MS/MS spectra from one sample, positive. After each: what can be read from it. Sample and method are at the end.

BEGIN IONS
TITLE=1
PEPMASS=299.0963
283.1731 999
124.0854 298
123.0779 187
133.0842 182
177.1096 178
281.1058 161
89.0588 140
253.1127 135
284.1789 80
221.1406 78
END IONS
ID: By mass alone: 89.0588 C4H9O2+. Retention 2.3 min.

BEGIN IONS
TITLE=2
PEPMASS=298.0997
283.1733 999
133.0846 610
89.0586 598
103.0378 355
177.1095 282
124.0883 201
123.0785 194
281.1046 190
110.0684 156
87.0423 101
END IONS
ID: By mass alone: 103.0378 C4H7O3+, 89.0586 C4H9O2+. Commonly read as 89.0586 (polyethylene glycol unit), though other structures fit. Retention 2.4 min.

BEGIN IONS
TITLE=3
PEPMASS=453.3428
453.3425 999 C24H45N4O4+ precursor
435.3280 154
210.1490 128 C12H20NO2+
209.1647 101 C12H21N2O+
182.1530 86 C11H20NO+
226.1933 77
326.2775 76
336.2264 65 C18H30N3O3+
436.3381 55 C24H44N4O3+•
100.1093 46
END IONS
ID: Ion formula probably C24H45N4O4+. A better scan would help confirm this. Retention 3.1 min.

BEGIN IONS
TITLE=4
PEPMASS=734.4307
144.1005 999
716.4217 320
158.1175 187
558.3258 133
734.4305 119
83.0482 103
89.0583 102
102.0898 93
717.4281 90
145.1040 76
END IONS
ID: Likely formula C36H63NO14 ([M+H]+, ion C36H64NO14+). Retention 3.3 min.

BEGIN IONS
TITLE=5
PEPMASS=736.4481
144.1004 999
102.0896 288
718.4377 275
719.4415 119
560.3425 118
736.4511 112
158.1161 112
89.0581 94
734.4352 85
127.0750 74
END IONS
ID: Losses from the precursor: H2O to 718.4377. Retention 3.6 min.

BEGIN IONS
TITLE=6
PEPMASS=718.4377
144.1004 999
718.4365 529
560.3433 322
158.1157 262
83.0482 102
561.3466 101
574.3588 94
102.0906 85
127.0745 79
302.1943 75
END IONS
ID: Likely formula C36H63NO13 ([M+H]+, ion C36H64NO13+). Retention 3.7 min.

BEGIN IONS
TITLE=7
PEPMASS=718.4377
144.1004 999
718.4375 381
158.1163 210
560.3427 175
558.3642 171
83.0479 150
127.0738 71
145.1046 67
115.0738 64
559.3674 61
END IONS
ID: Likely formula C36H63NO13 ([M+H]+, ion C36H64NO13+). Retention 4.1 min.

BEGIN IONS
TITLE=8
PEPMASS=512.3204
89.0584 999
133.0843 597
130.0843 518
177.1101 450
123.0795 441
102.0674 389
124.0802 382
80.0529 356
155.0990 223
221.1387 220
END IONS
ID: Ion formula probably C27H46NO8+. A better scan would help confirm this. Retention 4.1 min.

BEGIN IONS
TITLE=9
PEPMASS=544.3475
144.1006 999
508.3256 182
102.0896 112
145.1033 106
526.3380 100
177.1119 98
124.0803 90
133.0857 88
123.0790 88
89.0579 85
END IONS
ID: Losses from the precursor: H2O to 526.3380, 2 H2O to 508.3256. Retention 4.2 min.

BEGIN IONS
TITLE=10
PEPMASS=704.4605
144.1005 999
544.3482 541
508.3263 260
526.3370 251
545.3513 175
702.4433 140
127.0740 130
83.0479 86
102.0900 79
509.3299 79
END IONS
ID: Ion formula probably C36H66NO12+. Retention 4.3 min.

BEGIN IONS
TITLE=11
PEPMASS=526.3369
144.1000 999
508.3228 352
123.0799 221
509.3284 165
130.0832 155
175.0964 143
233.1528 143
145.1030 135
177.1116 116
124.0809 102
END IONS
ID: Ion formula probably C28H48NO8+. Some main peaks are unassigned, so the spectrum may be mixed. Retention 4.3 min.

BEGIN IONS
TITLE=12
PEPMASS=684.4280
130.0835 999
127.0729 704
530.3317 429 C27H48NO9+
89.0587 343 C4H9O2+
83.0484 339 C5H7O+
158.1166 283 C8H16NO2+
558.3660 265 C29H52NO9+
288.1785 246 C14H26NO5+
325.2012 236 C18H29O5+
123.0788 204
END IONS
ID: Ion formula C36H62NO11+; adduct and structure open. Retention 4.4 min.

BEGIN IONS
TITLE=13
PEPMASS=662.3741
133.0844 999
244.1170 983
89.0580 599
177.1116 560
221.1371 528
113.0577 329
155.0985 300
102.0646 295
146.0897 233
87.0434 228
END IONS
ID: Ion formula probably C32H56NO13+. The call may need more than this one scan. Some main peaks are unassigned, so the spectrum may be mixed. Retention 4.5 min.

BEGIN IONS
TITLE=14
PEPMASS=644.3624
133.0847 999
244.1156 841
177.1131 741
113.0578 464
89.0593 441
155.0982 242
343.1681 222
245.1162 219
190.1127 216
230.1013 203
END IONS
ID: By mass alone: 89.0593 C4H9O2+. Commonly read as 89.0593 (polyethylene glycol unit), though other structures fit. Retention 4.6 min.

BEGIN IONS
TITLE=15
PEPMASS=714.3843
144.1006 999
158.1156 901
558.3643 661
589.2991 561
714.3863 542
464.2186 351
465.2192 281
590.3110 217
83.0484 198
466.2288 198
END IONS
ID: No confident match or formula. Retention 4.8 min.

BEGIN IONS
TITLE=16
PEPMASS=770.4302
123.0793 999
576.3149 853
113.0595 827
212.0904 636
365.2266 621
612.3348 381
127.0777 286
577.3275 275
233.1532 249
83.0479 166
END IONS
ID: No annotation. Retention 4.8 min.

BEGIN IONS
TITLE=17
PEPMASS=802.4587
244.1171 999 C11H18NO5+
113.0575 117
245.1219 115
644.3663 99 C32H54NO12+
608.3421 83 C32H50NO10+
127.0748 50 C7H11O2+
802.4636 49 C40H68NO15+ precursor
230.1022 46 C10H16NO5+
645.3696 43
626.3580 42
END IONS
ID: Likely formula C40H67NO15 ([M+H]+, ion C40H68NO15+). Retention 4.9 min.

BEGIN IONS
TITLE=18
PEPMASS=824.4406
824.4393 999 C40H67NNaO15+ precursor
724.4272 216
244.1171 166 C11H18NO5+
821.4520 164
725.4324 113 C35H65O15+
566.3286 92
822.4597 76
820.4728 54
666.3554 44 C33H55NaO12+•
144.1030 35
END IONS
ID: Likely formula C40H67NO15 ([M+Na]+, ion C40H67NNaO15+). Class: Organooxygen compounds. This ion alone may not settle the call. Retention 4.9 min.

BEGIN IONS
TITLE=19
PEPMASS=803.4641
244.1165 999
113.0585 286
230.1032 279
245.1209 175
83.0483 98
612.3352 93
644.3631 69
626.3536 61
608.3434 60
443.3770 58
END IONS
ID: Likely formula C40H67NO15 ([M+H]+, ion C40H68NO15+). The selected precursor is its M+1 isotope peak. Retention 4.9 min.

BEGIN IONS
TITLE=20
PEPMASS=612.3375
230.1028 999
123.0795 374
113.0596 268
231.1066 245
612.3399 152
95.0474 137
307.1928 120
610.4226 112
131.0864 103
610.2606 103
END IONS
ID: No confident match or formula. Retention 4.9 min.

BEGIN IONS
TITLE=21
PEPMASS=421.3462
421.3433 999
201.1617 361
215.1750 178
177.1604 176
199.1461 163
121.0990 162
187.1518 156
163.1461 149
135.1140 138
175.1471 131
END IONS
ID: Ion formula probably C30H45O+. Some main peaks are unassigned, so the spectrum may be mixed. Retention 5.0 min.

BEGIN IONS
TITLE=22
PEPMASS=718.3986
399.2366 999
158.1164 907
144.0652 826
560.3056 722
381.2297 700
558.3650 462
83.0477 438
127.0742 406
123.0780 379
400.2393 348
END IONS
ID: By mass alone: 144.0652 C6H10NO3+. Retention 5.0 min.

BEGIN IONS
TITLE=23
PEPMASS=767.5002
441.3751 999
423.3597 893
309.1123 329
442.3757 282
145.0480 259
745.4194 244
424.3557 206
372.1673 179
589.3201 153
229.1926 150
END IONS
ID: Not annotated. Retention 5.1 min.

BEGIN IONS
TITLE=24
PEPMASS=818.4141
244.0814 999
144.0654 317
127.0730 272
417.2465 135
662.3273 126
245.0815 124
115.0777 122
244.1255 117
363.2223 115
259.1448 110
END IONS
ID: By mass alone: 144.0654 C6H10NO3+. Retention 5.1 min.

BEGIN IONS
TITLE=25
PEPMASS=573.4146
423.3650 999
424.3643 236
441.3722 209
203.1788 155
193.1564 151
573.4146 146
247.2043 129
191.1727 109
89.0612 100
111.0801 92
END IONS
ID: Ion formula probably C35H57O6+. Retention 5.3 min.

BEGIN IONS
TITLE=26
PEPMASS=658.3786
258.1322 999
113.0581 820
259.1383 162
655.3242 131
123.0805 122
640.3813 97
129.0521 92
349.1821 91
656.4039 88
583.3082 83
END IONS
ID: By mass alone: 123.0805 C8H11O+. Retention 5.6 min.

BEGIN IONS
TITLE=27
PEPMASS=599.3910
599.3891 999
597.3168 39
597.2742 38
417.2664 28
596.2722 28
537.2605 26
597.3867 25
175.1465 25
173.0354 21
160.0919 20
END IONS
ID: Ion formula C34H56NaO7+; adduct and structure open. This ion alone may not settle the call. Retention 5.6 min.

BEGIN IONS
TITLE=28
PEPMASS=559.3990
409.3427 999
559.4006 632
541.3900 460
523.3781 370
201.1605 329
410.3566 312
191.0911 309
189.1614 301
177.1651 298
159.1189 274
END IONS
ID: Ion formula C34H55O6+; adduct and structure open. Retention 5.6 min.

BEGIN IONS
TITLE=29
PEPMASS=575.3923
425.3415 999 C29H45O2+
407.3297 664 C29H43O+
426.3467 639 C29H46O2+•
189.1600 230
572.4395 223
121.0985 206
408.3367 171 C29H44O+•
191.1408 166
439.2659 145 C24H39O7+
175.1484 140 C13H19+
END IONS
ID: Ion formula probably C34H55O7+. Retention 5.9 min.

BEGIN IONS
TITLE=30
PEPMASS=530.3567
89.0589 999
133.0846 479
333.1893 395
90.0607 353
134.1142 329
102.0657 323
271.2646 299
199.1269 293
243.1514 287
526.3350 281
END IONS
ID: By mass alone: 102.0657 C3H8N3O+, 89.0589 C4H9O2+. Commonly read as 89.0589 (polyethylene glycol unit), though other structures fit. Retention 6.8 min.

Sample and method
Organism or sample type: Homo sapiens
Instrument: maXis impact HD
Sample: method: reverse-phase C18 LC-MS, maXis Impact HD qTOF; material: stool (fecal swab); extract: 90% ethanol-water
Study: American Gut Phase 1 - Metabolomics
